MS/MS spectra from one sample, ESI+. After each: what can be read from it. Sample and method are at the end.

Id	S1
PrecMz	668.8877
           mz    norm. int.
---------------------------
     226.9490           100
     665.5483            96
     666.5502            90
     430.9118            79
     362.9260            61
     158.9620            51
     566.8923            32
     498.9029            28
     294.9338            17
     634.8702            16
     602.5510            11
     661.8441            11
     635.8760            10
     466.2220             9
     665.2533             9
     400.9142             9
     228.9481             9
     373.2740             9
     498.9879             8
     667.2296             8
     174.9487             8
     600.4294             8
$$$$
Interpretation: Likely inorganic or metal-containing ion. This scan alone may not settle the call. Confidence 0.64. Elutes at 13.0 min.

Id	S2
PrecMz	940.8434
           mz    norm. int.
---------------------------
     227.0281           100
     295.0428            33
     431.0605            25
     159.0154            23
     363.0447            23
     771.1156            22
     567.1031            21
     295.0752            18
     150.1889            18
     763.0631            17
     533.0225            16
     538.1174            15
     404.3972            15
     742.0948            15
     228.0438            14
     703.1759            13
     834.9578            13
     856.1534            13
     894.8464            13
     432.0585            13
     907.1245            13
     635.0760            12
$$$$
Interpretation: Tentative composition C60H110NO6+. This scan alone may not settle the call. Some main peaks are unassigned, so the spectrum may be mixed. Elutes at 12.3 min.

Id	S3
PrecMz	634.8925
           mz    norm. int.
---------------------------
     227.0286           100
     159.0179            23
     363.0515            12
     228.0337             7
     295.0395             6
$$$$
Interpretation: Likely inorganic or metal-containing ion. This scan alone may not settle the call. Confidence 0.72. Elutes at 12.3 min.

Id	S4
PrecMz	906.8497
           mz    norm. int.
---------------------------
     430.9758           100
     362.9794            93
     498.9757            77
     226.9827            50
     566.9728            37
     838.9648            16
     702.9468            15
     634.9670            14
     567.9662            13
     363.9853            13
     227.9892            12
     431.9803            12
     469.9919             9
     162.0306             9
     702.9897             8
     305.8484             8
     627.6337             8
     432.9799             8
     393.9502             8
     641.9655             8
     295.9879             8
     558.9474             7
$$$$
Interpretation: Tentative composition C57H112NO6+. Some main peaks are unassigned, so the spectrum may be mixed. Elutes at 12.8 min.

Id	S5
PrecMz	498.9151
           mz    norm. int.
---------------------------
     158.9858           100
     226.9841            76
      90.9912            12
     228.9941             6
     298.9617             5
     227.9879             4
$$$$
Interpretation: Likely inorganic or metal-containing ion. Confidence 0.80. Elutes at 12.8 min.

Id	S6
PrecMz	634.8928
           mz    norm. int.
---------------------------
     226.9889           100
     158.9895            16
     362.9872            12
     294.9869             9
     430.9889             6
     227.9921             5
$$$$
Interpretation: Likely inorganic or metal-containing ion. This scan alone may not settle the call. Confidence 0.75. Elutes at 12.9 min.

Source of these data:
Study organism: Scleractinia
Acquired on: maXis
Preparation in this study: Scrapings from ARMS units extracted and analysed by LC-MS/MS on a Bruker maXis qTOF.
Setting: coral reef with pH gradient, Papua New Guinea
Material: ARMS unit scrapings
Method: maXis qTOF LC-MS
Dataset: Papua New Guinea pH gradient ARMS
MassIVE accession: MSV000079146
